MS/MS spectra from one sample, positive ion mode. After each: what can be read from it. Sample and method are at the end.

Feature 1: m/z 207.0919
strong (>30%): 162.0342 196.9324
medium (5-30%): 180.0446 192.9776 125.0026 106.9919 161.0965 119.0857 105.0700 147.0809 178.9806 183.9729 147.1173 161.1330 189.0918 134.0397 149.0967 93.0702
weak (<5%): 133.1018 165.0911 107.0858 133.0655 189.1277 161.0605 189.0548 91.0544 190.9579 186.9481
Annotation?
Neutral losses: C2H7N to 162.0342. Low-mass fragments fit 119.0857 C9H11+, 105.0700 C8H9+, 93.0702 C7H9+. Formula: undetermined. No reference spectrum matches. tR 33 s.

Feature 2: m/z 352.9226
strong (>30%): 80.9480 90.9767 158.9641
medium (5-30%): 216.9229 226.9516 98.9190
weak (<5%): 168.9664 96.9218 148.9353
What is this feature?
Likely inorganic or metal-containing ion. tR 37 s.

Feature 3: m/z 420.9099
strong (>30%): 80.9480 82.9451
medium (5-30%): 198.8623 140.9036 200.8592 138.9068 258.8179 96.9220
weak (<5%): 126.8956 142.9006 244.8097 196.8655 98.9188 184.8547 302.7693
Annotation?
Likely inorganic or metal-containing ion. tR 37 s.

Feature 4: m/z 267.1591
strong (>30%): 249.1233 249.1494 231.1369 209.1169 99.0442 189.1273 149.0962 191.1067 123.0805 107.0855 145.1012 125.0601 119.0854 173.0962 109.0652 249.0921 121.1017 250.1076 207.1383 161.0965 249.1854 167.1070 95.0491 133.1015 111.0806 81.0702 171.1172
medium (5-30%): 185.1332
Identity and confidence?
Ion formula C15H23O4+; adduct and structure open. tR 109 s.
Peaks: 249.1494 = C15H21O3+ (H2O lost); 209.1169 = C12H17O3+ (C3H6O lost); 207.1383 = C13H19O2+ (C2H4O2 lost); 191.1067 = C12H15O2+ (C3H8O2 lost); 189.1273 = C13H17O+ (C2H6O3 lost); 185.1332 = C14H17+ (CH6O4 lost); 173.0962 = C12H13O+ (C3H10O3 lost); 171.1172 = C13H15+ (C2H8O4 lost); 167.1070 = C10H15O2+; 161.0965 = C11H13O+; 149.0962 = C10H13O+; 145.1012 = C11H13+; 133.1015 = C10H13+; 125.0601 = C7H9O2+; 123.0805 = C8H11O+; 119.0854 = C9H11+; 111.0806 = C7H11O+; 109.0652 = C7H9O+; 107.0855 = C8H11+; 99.0442 = C5H7O2+; 95.0491 = C6H7O+; 81.0702 = C6H9+
Chance of each structure: CC1=COC2OC3(C)CCC4C(C)CCC1C24OO3 as [M+H]+ 13%; Dihydroartemisinin, CC1CCC2C(C)C(O)OC3OC4(C)CCC1C32OO4 as [M+H-H2O]+ 9%; none of these 78%

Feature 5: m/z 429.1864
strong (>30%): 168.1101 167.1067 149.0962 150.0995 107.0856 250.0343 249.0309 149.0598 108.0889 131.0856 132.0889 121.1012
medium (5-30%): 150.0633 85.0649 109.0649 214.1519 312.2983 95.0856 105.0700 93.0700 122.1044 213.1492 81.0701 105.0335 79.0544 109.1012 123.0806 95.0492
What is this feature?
Low-mass fragments fit 167.1067 C10H15O2+, 149.0962 C10H13O+, 131.0856 C10H11+, 123.0806 C8H11O+, 109.1012 C8H13+, 109.0649 C7H9O+, 107.0856 C8H11+, 105.0700 C8H9+, 95.0856 C7H11+, 95.0492 C6H7O+, 93.0700 C7H9+, 85.0649 C5H9O+, 81.0701 C6H9+, 79.0544 C6H7+. Formula: undetermined. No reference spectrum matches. tR 623 s.

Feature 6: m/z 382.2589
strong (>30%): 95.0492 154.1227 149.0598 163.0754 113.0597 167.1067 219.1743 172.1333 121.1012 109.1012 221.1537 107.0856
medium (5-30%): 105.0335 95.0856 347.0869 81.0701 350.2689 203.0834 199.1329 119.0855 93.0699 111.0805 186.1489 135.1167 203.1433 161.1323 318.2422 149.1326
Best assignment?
Best ion formula, uncertain: C21H36NO5+. tR 625 s.
Peaks: 318.2422 = C20H32NO2+ (CH2O2 + H2O lost); 221.1537 = C14H21O2+; 219.1743 = C15H23O+; 203.1433 = C14H19O+; 199.1329 = C11H19O3+; 186.1489 = C10H20NO2+; 172.1333 = C9H18NO2+; 167.1067 = C10H15O2+; 163.0754 = C10H11O2+; 161.1323 = C12H17+; 154.1227 = C9H16NO+; 149.1326 = C11H17+; 149.0598 = C9H9O2+; 135.1167 = C10H15+; 119.0855 = C9H11+; 113.0597 = C6H9O2+; 111.0805 = C7H11O+; 109.1012 = C8H13+; 107.0856 = C8H11+; 105.0335 = C7H5O+; 95.0856 = C7H11+; 95.0492 = C6H7O+; 93.0699 = C7H9+; 81.0701 = C6H9+

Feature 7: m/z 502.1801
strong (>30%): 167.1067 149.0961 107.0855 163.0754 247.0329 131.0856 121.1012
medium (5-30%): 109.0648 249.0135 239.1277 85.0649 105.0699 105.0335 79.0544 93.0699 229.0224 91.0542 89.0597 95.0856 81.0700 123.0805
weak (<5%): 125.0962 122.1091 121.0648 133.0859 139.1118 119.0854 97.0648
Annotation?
Low-mass fragments fit 167.1067 C10H15O2+, 149.0961 C10H13O+, 131.0856 C10H11+, 123.0805 C8H11O+, 109.0648 C7H9O+, 107.0855 C8H11+, 105.0699 C8H9+, 95.0856 C7H11+, 93.0699 C7H9+, 91.0542 C7H7+, 89.0597 C4H9O2+, 85.0649 C5H9O+, 81.0700 C6H9+, 79.0544 C6H7+. Formula: undetermined. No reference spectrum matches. tR 642 s.

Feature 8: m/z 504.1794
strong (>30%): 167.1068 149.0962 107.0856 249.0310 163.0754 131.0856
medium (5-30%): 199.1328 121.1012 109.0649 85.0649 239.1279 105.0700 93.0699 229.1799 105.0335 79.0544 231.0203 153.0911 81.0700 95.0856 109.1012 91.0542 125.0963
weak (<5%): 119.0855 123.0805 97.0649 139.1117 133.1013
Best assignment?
Low-mass fragments fit 167.1068 C10H15O2+, 153.0911 C9H13O2+, 149.0962 C10H13O+, 131.0856 C10H11+, 125.0963 C8H13O+, 109.1012 C8H13+, 109.0649 C7H9O+, 107.0856 C8H11+, 105.0700 C8H9+, 95.0856 C7H11+, 93.0699 C7H9+, 91.0542 C7H7+, 85.0649 C5H9O+, 81.0700 C6H9+, 79.0544 C6H7+. Formula: undetermined. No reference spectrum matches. tR 648 s.

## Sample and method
Source given for the study: environmental samples
MS platform: Q Exactive
Study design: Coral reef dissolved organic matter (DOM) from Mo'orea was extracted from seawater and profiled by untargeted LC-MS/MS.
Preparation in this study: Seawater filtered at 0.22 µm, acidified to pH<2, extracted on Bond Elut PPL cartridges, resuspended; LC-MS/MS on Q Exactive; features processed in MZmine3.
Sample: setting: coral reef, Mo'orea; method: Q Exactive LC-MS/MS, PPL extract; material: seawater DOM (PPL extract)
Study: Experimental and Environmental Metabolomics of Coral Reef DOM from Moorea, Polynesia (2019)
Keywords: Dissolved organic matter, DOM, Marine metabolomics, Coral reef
